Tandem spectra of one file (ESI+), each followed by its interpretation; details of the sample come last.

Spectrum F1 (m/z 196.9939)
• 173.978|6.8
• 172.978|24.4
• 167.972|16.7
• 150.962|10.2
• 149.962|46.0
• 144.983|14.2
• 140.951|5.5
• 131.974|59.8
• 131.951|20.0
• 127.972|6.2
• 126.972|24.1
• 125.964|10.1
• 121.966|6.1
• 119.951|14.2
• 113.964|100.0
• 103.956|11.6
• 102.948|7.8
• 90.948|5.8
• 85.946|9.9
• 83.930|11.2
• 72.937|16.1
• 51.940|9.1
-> Likely inorganic or metal-containing ion. Observed at 12.1 min.

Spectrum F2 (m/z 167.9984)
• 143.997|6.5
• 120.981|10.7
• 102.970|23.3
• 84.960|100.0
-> Likely inorganic or metal-containing ion. Observed at 12.1 min.

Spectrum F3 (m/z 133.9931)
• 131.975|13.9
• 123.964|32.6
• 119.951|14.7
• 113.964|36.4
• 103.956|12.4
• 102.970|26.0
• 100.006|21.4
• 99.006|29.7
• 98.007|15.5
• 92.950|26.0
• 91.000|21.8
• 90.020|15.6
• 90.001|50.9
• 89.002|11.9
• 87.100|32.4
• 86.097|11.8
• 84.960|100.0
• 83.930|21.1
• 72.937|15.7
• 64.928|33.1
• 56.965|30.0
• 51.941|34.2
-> Likely inorganic or metal-containing ion. Observed at 12.2 min.

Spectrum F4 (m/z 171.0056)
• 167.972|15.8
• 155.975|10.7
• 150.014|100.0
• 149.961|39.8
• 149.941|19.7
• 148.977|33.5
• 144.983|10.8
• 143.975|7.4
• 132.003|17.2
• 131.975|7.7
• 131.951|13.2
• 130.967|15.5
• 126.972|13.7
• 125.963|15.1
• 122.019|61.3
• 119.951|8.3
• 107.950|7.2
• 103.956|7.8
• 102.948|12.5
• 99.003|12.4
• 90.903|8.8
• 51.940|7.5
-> Likely inorganic or metal-containing ion. Observed at 12.2 min.

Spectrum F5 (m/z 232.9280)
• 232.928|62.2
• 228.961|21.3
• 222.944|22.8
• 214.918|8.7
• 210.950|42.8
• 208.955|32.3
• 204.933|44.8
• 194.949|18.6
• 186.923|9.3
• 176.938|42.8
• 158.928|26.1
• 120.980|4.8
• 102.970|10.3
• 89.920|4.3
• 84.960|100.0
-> Likely inorganic or metal-containing ion. Observed at 12.2 min.

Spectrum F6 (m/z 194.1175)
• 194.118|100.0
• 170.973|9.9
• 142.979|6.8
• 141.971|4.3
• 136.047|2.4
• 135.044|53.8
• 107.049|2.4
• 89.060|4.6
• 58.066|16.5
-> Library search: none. No confident formula. Observed at 12.3 min.

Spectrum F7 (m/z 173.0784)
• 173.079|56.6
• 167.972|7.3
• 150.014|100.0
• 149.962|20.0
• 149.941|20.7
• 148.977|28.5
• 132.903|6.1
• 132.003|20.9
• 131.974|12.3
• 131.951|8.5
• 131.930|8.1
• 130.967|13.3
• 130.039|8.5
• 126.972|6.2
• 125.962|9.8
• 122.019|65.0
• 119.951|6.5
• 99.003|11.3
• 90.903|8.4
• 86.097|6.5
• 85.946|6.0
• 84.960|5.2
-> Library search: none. No confident formula. Observed at 12.3 min.

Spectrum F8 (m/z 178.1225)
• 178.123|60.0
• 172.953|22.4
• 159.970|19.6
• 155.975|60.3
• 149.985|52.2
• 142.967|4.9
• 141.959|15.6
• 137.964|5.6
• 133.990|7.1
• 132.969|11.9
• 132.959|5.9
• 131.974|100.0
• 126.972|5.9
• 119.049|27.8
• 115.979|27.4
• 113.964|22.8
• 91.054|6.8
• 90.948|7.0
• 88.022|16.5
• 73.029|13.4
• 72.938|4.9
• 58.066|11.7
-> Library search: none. No confident formula. Observed at 12.4 min.

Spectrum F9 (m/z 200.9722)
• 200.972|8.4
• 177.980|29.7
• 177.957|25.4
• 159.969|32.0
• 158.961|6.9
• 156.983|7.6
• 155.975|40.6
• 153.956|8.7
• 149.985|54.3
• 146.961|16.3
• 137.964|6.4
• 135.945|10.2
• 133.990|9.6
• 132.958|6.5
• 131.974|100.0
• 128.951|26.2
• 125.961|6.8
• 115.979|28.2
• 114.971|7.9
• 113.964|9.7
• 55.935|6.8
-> Likely iron adduct ion: FeC5H7NO4+. Observed at 12.5 min.

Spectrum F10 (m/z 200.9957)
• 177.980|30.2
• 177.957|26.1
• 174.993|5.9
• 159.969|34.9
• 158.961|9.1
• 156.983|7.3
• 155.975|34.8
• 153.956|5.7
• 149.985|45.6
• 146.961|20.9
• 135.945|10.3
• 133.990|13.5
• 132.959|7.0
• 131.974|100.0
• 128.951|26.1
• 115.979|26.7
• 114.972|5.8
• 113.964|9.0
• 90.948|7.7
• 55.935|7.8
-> Likely inorganic or metal-containing ion. Observed at 12.5 min.

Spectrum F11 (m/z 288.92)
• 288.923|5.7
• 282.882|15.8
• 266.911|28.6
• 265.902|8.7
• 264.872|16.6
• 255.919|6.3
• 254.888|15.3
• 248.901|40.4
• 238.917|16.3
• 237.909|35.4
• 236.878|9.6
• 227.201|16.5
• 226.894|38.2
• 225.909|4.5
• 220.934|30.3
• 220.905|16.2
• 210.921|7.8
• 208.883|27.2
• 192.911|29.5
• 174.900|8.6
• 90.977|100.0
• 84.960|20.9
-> Likely inorganic or metal-containing ion. Observed at 12.5 min.

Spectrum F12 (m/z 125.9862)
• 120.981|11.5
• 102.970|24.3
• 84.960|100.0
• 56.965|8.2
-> Likely calcium adduct ion: CaC3H4NO2+. Observed at 12.5 min.

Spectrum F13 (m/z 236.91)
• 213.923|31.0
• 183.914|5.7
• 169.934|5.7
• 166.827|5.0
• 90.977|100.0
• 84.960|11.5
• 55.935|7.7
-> Likely inorganic or metal-containing ion. Observed at 12.5 min.

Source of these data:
Acquired on: Q Exactive
Method: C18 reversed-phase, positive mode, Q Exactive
Run type: blank
Data set: SEED - Hyperbaric
Tags: stool
